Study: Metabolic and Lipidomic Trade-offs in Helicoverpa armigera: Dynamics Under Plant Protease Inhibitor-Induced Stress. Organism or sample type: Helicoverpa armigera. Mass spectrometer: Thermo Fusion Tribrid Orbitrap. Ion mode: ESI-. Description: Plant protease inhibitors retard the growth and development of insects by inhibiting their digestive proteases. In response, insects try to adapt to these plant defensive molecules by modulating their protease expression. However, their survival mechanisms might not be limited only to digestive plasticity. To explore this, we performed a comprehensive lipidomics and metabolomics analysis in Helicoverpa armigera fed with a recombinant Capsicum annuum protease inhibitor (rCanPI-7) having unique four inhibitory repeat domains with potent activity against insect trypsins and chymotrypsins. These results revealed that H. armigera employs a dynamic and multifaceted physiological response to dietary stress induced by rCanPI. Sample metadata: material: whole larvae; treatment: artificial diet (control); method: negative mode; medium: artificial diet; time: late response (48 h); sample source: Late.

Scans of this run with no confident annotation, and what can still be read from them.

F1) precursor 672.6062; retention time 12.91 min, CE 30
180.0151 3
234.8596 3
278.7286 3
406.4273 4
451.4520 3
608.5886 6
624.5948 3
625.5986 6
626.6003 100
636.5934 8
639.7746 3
Composition C40H80NO6-; not identified further. The selected precursor is its M+2 isotope peak. The spectrum may be mixed.

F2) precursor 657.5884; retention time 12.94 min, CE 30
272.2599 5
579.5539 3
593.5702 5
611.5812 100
Composition C39H78NO6-; not identified further. The selected precursor is its M+1 isotope peak.

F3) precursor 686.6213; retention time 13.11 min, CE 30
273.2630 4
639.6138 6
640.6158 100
Reads as inorganic or metal-containing ion. Confidence 0.80.
